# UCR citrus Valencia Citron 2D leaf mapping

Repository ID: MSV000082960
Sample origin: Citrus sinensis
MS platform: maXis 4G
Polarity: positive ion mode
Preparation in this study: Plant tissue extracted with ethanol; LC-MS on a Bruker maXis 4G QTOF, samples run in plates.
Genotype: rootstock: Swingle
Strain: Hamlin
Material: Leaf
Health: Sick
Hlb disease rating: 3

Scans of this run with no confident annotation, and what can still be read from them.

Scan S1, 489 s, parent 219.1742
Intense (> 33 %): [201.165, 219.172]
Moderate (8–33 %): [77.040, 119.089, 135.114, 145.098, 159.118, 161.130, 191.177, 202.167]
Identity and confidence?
Ion formula C15H23O+; adduct and structure open.

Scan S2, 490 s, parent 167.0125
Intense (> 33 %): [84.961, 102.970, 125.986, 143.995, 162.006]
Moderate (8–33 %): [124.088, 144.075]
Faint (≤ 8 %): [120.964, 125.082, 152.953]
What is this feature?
Likely inorganic or metal-containing ion. Confidence 0.80.

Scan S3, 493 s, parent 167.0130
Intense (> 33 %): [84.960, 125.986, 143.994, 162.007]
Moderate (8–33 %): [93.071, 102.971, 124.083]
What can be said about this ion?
Likely inorganic or metal-containing ion. Confidence 0.80.

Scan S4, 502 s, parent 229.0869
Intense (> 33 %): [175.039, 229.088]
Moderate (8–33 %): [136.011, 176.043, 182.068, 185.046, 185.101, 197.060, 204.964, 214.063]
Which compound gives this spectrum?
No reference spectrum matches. Formula: undetermined. Neutral losses: CH4O to 197.060.

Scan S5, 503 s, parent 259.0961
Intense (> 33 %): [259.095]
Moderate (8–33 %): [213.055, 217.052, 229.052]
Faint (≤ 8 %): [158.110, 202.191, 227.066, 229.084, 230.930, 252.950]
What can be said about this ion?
Best ion formula, uncertain: C15H15O4+.

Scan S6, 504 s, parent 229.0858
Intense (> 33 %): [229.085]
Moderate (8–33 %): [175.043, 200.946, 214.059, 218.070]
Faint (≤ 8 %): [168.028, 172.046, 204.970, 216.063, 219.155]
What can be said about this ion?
Ion formula C14H13O3+; adduct and structure open. This scan alone may not settle the call.

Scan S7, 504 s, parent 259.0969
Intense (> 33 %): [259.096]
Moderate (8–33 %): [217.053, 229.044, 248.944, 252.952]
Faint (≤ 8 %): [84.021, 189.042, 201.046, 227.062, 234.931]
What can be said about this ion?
Best ion formula, uncertain: C15H15O4+.

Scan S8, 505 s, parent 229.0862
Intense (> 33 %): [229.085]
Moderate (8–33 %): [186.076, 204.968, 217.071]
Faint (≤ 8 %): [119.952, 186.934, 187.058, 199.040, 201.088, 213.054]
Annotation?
Best ion formula, uncertain: C14H13O3+.

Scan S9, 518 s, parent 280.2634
Intense (> 33 %): [245.225 [C18H29+ loss of H2O + NH3], 263.235 [C18H31O+ loss of NH3], 280.263 [C18H34NO+ (precursor)]]
Moderate (8–33 %): [95.086 [C7H11+], 97.063 [C6H9O+], 149.025, 165.162, 175.149, 179.179 [C13H23+], 264.246]
What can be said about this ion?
Tentatively the lipid FA 18:2 amide (C18H33NO, [M+H]+). Confidence 0.56.

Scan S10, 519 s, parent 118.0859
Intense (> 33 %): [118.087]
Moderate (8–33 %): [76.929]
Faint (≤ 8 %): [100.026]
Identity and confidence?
Best ion formula, uncertain: C5H12NO2+. This scan alone may not settle the call.

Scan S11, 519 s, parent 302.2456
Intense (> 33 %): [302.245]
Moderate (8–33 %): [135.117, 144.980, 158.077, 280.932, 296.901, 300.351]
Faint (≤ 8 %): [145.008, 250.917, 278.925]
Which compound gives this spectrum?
Ion formula C18H33NNaO+; adduct and structure open. This ion alone may not settle the call.

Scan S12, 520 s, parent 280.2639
Intense (> 33 %): [263.236 [C18H31O+ loss of NH3], 280.264 [C18H34NO+ (precursor)]]
Moderate (8–33 %): [83.087 [C6H11+], 95.087 [C7H11+], 109.099, 123.118 [C9H15+], 151.150, 165.165 [C12H21+], 245.226 [C18H29+ loss of H2O + NH3], 264.241]
What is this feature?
Tentatively the lipid FA 18:2 amide (C18H33NO, [M+H]+). Confidence 0.63.

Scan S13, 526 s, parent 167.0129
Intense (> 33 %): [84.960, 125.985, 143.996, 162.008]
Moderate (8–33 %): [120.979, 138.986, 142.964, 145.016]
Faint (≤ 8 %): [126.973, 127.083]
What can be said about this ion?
Likely inorganic or metal-containing ion. Confidence 0.80.

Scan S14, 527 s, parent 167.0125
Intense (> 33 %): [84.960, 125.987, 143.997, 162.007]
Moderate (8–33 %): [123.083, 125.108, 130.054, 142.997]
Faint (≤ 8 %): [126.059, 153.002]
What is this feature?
Likely inorganic or metal-containing ion. Confidence 0.80.

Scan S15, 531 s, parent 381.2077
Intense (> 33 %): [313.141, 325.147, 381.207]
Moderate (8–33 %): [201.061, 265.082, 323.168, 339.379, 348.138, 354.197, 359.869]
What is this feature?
Best ion formula, uncertain: C24H29O4+. This scan alone may not settle the call.

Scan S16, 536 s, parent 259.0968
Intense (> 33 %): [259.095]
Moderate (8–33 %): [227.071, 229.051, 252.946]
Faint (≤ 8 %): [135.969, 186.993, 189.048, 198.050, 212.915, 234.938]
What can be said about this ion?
Best ion formula, uncertain: C15H15O4+.

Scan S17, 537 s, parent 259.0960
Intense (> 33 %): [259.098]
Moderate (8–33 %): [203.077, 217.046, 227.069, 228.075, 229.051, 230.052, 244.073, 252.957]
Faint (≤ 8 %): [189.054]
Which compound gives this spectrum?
Ion formula C15H15O4+; adduct and structure open.

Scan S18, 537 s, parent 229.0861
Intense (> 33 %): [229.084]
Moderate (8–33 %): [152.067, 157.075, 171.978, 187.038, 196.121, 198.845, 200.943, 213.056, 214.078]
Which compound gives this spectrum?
Ion C14H13O3+, likely [M+H]+ of C14H12O3; structure open.

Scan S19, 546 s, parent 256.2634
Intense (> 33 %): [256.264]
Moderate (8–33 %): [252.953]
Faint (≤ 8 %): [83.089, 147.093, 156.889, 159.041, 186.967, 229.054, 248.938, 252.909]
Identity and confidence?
Best ion formula, uncertain: C16H34NO+. This scan alone may not settle the call.

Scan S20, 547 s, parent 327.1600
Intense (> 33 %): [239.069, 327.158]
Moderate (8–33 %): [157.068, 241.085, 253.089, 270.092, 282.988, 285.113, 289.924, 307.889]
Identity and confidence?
Best ion formula, uncertain: C20H23O4+.

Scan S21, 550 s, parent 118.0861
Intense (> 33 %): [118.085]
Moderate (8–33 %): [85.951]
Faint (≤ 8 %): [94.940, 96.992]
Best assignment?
Best ion formula, uncertain: C5H12NO2+.

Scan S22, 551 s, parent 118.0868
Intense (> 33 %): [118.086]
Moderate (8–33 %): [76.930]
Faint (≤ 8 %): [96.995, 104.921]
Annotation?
Best ion formula, uncertain: C5H12NO2+.

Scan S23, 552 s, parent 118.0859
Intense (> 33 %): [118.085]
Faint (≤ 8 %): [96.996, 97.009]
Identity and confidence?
Ion formula C5H12NO2+; adduct and structure open. This scan alone may not settle the call.

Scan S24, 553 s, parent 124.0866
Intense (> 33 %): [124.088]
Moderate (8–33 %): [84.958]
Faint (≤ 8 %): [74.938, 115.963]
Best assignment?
Best ion formula, uncertain: C6H10N3+.

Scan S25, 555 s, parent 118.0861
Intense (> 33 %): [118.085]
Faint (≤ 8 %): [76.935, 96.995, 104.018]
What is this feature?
Best ion formula, uncertain: C5H12NO2+.

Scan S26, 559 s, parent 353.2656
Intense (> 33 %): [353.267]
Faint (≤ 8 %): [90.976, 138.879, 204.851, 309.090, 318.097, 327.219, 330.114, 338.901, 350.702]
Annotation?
Ion formula C19H38NaO4+; adduct and structure open. This ion alone may not settle the call.

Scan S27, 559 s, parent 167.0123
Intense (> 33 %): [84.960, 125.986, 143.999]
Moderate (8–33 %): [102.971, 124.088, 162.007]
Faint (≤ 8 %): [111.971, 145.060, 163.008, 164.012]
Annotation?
Likely inorganic or metal-containing ion. Confidence 0.80.

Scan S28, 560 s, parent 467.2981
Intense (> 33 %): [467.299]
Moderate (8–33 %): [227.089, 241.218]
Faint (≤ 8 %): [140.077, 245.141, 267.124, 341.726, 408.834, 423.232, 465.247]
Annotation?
Best ion formula, uncertain: C24H44NaO7+. This ion alone may not settle the call.

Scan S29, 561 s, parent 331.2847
Intense (> 33 %): [239.236 [C16H31O+ loss of C3H8O3], 313.275 [C19H37O3+ loss of H2O]]
Moderate (8–33 %): [83.083, 85.104, 123.118 [C9H15+], 137.132 [C10H17+], 221.237, 240.238, 314.283, 331.287 [C19H39O4+ (precursor)]]
Which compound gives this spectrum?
Tentatively the lipid MG 16:0 (C19H38O4, [M+H]+). Confidence 0.58.

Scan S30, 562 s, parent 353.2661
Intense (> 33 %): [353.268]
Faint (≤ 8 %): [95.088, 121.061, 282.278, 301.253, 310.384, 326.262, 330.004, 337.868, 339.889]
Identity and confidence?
Ion formula C19H38NaO4+; adduct and structure open. This ion alone may not settle the call.

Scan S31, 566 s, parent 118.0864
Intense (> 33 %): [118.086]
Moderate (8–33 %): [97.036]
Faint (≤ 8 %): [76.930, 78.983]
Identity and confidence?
Best ion formula, uncertain: C5H12NO2+.

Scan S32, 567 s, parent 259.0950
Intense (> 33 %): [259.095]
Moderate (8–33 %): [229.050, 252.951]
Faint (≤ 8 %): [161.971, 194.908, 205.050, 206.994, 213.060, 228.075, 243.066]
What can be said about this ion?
Ion formula C15H15O4+; adduct and structure open. This scan alone may not settle the call.

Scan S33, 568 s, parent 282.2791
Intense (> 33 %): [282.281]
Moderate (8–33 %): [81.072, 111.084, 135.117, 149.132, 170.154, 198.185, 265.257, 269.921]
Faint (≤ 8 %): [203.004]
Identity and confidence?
Best ion formula, uncertain: C18H36NO+.

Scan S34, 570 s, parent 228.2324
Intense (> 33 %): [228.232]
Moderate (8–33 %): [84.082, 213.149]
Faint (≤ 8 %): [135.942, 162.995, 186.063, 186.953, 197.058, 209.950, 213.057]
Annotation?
Best ion formula, uncertain: C14H30NO+. This scan alone may not settle the call.
